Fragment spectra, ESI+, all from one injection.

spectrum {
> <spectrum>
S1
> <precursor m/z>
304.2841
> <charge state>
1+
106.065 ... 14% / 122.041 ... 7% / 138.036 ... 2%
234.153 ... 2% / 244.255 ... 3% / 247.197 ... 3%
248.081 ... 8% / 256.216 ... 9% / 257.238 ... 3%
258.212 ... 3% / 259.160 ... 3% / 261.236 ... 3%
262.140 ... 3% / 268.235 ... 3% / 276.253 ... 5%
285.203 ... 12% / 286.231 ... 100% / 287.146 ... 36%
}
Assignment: Best ion formula, uncertain: C17H38NO3+. A better scan would help confirm this. Much of the strong signal is not assigned to this ion. Eluted at 11.8 min.

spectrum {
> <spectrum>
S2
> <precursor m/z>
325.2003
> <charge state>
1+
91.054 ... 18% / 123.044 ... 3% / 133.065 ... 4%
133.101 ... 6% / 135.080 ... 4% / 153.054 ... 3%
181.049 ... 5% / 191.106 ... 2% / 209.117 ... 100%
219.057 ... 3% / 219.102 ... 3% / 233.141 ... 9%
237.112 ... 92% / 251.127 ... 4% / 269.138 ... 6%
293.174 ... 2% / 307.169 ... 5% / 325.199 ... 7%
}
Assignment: C18H29O5+; most likely C18H28O5 as [M+H]+. No structure assigned. A better scan would help confirm this. (p = 0.76). Eluted at 11.8 min.
Peak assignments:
- 91.054 C7H7+
- 133.065 C9H9O+
- 133.101 C10H13+
- 181.049 C9H9O4+
- 209.117 C12H17O3+
- 237.112 C13H17O4+ loss of C5H12O
- 269.138 C14H21O5+ loss of C4H8
- 325.199 precursor

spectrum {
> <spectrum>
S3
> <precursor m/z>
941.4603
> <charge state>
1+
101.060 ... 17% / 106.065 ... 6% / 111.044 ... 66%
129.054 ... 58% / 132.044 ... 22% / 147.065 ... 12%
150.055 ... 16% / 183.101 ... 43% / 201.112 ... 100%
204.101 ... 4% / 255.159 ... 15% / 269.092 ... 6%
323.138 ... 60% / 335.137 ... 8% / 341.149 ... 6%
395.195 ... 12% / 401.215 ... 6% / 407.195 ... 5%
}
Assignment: Small ions: 129.054 C6H9O3+, 111.044 C6H7O2+, 106.065 C7H8N+, 101.060 C5H9O2+. No formula scored well. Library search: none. Eluted at 11.9 min.

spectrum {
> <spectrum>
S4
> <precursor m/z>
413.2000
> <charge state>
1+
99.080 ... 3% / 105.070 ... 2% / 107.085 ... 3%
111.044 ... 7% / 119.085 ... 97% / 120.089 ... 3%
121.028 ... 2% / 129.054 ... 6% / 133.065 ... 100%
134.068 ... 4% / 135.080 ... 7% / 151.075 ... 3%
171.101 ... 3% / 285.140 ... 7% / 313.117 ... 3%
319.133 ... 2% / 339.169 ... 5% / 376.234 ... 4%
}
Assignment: Small ions: 119.085 C9H11+, 111.044 C6H7O2+. No formula scored well. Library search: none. Eluted at 11.9 min.

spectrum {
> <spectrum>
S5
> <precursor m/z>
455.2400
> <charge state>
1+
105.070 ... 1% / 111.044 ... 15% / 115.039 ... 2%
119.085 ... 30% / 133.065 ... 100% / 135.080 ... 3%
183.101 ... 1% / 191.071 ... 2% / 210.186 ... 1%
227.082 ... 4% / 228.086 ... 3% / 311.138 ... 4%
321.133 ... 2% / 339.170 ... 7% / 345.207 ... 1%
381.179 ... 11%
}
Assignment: Small ions: 119.085 C9H11+, 111.044 C6H7O2+. No formula scored well. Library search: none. Eluted at 12.0 min.

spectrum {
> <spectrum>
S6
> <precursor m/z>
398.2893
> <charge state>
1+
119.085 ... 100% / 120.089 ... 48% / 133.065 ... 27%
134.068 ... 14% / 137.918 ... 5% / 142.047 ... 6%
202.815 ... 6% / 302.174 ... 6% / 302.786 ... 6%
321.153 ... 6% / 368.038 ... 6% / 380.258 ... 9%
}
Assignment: Best ion formula, uncertain: C22H40NO5+. A better scan would help confirm this. (p = 0.78). Eluted at 12.1 min.
Peak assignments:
- 119.085 C9H11+
- 133.065 C9H9O+

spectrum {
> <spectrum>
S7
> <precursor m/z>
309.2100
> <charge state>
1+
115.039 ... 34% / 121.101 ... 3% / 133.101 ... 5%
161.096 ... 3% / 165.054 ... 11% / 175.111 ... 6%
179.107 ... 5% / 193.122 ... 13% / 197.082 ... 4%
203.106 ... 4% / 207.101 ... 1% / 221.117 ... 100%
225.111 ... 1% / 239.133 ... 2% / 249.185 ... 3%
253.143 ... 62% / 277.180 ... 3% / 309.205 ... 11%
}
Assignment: Small ions: 133.101 C10H13+. No formula scored well. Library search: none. Eluted at 12.3 min.

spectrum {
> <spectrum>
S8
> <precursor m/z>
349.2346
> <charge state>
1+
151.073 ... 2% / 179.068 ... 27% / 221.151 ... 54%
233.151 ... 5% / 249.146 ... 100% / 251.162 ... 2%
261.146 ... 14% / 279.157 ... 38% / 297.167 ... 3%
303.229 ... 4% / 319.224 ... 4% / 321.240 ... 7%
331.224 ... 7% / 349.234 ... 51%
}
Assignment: Tentative formulas, best first: C19H34NaO4+ 0.24. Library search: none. Eluted at 12.4 min.

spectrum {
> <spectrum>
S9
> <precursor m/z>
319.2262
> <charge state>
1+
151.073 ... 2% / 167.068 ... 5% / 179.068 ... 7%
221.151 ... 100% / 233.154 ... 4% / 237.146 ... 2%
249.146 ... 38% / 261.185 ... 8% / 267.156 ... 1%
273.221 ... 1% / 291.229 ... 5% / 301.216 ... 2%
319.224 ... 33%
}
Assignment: Ion formula C20H31O3+; adduct and structure open. A better scan would help confirm this. Much of the strong signal is not assigned to this ion. Eluted at 12.4 min.

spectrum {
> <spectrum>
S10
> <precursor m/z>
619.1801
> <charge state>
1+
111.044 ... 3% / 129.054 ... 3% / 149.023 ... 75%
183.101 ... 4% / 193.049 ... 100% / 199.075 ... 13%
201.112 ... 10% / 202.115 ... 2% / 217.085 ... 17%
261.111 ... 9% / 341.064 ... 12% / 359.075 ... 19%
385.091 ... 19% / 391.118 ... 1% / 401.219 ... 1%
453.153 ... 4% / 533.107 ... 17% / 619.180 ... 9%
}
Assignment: Tentative formulas, best first: C33H31O12+ 0.65. Top candidate: [M+H]+ of C33H30O12. If C33H31O12+: fragment formulas: 533.107 C28H21O11+, 453.153 C25H25O8+, 385.091 C20H17O8+, 359.075 C18H15O8+, 341.064 C18H13O7+, 261.111 C15H17O4+, 217.085 C13H13O3+, 201.112 C10H17O4+, 199.075 C13H11O2+, 193.049 C10H9O4+, 149.023 C8H5O3+. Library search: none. Eluted at 12.5 min.

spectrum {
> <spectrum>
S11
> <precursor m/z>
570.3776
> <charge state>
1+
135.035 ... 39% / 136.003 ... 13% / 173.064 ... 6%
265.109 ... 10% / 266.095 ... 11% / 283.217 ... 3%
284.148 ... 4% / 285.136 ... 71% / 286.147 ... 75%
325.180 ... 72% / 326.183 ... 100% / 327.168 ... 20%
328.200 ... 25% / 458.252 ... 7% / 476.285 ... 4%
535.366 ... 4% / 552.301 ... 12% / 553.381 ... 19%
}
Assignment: Best ion formula, uncertain: C34H52NO6+. This ion alone may not settle the call. Eluted at 12.7 min.

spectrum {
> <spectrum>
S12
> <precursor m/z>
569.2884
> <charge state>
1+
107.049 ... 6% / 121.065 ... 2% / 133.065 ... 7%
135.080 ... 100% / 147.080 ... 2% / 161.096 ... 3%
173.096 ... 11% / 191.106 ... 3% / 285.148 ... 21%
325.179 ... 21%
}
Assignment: [M+H]+ of C36H40O6; a weak lead is CC(C)(c1ccc(O)cc1)c1ccc(OCC(O)COc2ccc(C(C)(C)c3ccc(OCC4CO4)cc3)cc2)cc1 or something close to it. Class: Benzene and substituted derivatives. (p = 0.51). Eluted at 12.7 min.
Peak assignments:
- 107.049 C7H7O+
- 133.065 C9H9O+
- 135.080 C9H11O+
- 173.096 C12H13O+
- 285.148 C18H21O3+
- 325.179 C21H25O3+
Ranked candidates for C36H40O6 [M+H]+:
- CC1(C)c2ccc(cc2)OCC(O)COc2ccc(cc2)C(C)(C)c2ccc(cc2)OCC(O)COc2ccc1cc2 0.30
- CC(C)(c1ccc(O)cc1)c1ccc(OCC(O)COc2ccc(C(C)(C)c3ccc(OCC4CO4)cc3)cc2)cc1 0.25
- other 0.45

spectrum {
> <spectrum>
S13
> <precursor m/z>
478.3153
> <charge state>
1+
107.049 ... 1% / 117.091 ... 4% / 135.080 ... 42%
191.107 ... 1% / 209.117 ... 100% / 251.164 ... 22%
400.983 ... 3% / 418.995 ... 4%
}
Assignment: [M+NH4]+ of C27H40O6; best candidate, uncertain: CC(C)OCC(O)COc1ccc(C(C)(C)c2ccc(OCC(O)COC(C)C)cc2)cc1. Class: Benzene and substituted derivatives. (p = 0.60). Eluted at 12.7 min.
Peak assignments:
- 135.080 C9H11O+
- 209.117 C12H17O3+
- 251.164 C15H23O3+
Ranked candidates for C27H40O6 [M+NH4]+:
- CC(C)OCC(O)COc1ccc(C(C)(C)c2ccc(OCC(O)COC(C)C)cc2)cc1 0.60
- other 0.40

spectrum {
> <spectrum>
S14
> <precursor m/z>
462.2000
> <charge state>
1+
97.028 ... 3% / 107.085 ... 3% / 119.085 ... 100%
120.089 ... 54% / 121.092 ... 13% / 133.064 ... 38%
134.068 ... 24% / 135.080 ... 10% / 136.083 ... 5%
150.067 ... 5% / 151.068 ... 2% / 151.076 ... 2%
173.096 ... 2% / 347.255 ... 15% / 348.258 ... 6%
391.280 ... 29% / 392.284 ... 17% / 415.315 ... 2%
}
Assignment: Best ion formula, uncertain: C26H28N3O5+. A better scan would help confirm this. (p = 0.77). Eluted at 12.9 min.
Peak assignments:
- 119.085 C9H11+
- 133.064 C9H9O+
- 135.080 C9H11O+

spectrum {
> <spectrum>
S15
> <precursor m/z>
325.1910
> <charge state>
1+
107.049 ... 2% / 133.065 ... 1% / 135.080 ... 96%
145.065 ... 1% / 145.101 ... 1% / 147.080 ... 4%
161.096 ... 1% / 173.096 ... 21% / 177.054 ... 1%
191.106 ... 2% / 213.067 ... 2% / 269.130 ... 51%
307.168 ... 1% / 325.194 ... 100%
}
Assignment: Precursor loses C4H8 to 269.130. Tentative formulas, best first: C18H30O3P+ 0.10. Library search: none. Eluted at 12.9 min.

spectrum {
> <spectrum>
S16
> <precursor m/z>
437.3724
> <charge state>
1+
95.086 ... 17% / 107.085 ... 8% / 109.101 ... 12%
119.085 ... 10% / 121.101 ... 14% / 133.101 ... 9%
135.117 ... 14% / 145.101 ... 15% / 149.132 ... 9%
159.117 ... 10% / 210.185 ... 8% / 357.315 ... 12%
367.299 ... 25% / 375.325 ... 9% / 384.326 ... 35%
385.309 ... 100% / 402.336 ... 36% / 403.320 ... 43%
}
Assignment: Best ion formula, uncertain: C26H49N2O3+. A better scan would help confirm this. Eluted at 13.0 min.

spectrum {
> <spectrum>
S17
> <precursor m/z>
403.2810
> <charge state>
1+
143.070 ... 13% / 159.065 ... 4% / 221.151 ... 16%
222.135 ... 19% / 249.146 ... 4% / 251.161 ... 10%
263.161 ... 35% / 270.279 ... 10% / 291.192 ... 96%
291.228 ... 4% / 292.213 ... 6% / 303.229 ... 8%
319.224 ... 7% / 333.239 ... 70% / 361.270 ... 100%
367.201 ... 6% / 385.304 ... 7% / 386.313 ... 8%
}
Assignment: Precursor loses C2H2O to 361.270. Small ions: 143.070 C7H11O3+. No formula scored well. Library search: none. Eluted at 13.0 min.

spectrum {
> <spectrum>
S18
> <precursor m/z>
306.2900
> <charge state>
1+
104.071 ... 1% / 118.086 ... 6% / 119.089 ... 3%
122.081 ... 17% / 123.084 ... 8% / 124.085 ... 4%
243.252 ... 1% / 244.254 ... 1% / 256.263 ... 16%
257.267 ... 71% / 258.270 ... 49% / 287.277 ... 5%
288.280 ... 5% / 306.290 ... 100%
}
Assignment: No formula scored well. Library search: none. Eluted at 13.2 min.

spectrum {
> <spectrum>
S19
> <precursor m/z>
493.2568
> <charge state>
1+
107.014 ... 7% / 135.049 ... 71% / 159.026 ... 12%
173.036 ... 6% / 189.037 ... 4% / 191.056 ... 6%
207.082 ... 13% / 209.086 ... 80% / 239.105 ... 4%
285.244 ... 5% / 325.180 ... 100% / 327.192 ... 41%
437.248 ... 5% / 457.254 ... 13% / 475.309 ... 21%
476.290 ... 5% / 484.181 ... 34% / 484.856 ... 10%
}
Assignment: Ion formula C30H37O6+; adduct and structure open. A better scan would help confirm this. Much of the strong signal is not assigned to this ion. Eluted at 13.2 min.

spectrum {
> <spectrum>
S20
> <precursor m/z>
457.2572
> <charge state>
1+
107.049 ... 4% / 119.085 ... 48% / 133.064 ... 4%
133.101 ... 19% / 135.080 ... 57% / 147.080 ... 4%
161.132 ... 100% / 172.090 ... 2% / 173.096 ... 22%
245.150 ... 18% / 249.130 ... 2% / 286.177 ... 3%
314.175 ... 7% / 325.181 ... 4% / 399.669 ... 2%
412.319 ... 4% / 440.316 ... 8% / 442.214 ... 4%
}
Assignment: Best ion formula, uncertain: C27H37O6+. A better scan would help confirm this. (p = 0.79). Eluted at 13.2 min.
Peak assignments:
- 119.085 C9H11+
- 133.101 C10H13+
- 135.080 C9H11O+
- 147.080 C10H11O+
- 161.132 C12H17+
- 173.096 C12H13O+
- 325.181 C21H25O3+

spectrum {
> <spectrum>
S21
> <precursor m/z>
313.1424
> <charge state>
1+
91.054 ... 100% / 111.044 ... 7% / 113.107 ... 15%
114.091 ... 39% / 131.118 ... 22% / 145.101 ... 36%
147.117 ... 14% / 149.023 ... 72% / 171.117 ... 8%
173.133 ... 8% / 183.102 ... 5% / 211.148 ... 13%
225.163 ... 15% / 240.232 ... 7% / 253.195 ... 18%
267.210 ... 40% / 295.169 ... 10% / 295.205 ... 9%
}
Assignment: C19H21O4+; most likely C19H20O4 as [M+H]+. No structure assigned. Class: Benzene and substituted derivatives. (p = 0.79). Eluted at 13.4 min.
Peak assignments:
- 91.054 C7H7+
- 111.044 C6H7O2+
- 145.101 C11H13+
- 147.117 C11H15+
- 149.023 C8H5O3+
- 171.117 C13H15+
- 173.133 C13H17+
- 183.102 C10H15O3+
- 211.148 C16H19+
- 225.163 C17H21+ loss of C2O4
Ranked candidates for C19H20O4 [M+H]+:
- Benzyl butyl phthalate, CCCCOC(=O)c1ccccc1C(=O)OCc1ccccc1 0.18
- 2-(1-phenylpentoxycarbonyl)benzoic acid, CCCCC(OC(=O)c1ccccc1C(=O)O)c1ccccc1 0.04
- other 0.78

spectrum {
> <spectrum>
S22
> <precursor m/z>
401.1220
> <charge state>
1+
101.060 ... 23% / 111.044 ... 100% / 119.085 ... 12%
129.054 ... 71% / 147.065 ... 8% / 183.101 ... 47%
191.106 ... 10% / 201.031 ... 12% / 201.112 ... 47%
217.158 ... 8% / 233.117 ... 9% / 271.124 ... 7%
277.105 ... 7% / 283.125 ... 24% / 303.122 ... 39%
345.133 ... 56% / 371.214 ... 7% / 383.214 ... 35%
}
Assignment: Tentative formulas, best first: C21H21O8+ 0.74. Top candidate: [M+H]+ of C21H20O8. If C21H21O8+: fragment formulas: 345.133 C19H21O6+, 303.122 C17H19O5+, 277.105 C15H17O5+, 233.117 C14H17O3+, 191.106 C12H15O2+, 183.101 C10H15O3+, 147.065 C6H11O4+, 129.054 C6H9O3+, 119.085 C9H11+, 111.044 C6H7O2+, 101.060 C5H9O2+. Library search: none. Eluted at 13.4 min.

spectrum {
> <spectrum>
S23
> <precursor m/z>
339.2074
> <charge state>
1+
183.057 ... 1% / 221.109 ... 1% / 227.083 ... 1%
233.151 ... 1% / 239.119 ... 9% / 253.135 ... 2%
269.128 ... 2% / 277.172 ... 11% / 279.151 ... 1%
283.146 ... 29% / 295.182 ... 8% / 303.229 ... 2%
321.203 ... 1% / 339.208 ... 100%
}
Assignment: Precursor loses C4H8 to 283.146. Tentative formulas, best first: C19H32O3P+ 0.23; C20H32ClO2+ 0.09. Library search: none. Eluted at 13.4 min.

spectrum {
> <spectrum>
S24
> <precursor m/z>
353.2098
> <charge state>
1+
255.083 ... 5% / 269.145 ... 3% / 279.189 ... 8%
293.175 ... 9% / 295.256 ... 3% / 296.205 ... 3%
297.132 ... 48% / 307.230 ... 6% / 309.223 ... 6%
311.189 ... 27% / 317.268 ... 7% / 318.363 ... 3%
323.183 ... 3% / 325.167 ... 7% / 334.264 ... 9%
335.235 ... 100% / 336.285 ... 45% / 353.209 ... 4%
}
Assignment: Ion formula C23H29O3+; adduct and structure open. A better scan would help confirm this. Much of the strong signal is not assigned to this ion. Eluted at 13.5 min.

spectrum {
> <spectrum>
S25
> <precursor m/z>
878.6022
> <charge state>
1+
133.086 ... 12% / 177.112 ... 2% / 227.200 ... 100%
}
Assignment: [M+NH4]+ of C42H84O17; probably CCCCCCCCCCCC(=O)OCCOCCOCCOCCOCCOCCOCCOCCOCCOCCOCCOCCOCCOCCOCCO or a near isomer. Class: Fatty Acyls. (p = 0.74). Eluted at 13.6 min.
Peak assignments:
- 133.086 C6H13O3+
- 227.200 C14H27O2+
Ranked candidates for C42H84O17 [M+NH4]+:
- CCCCCCCCCCCC(=O)OCCOCCOCCOCCOCCOCCOCCOCCOCCOCCOCCOCCOCCOCCOCCO 0.74
- other 0.26

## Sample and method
Organism or sample type: Homo sapiens
Mass spectrometer: LTQ Orbitrap Velos
Preparation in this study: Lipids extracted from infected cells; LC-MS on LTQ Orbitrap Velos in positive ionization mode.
Sample: dose: MOI 5; treatment: icSARS-CoV delta ORF6 mutant infection; time: 48 h post-infection; strain: 2B4; material: cells; method: lipidomics, positive ionization, LTQ Orbitrap Velos
Project: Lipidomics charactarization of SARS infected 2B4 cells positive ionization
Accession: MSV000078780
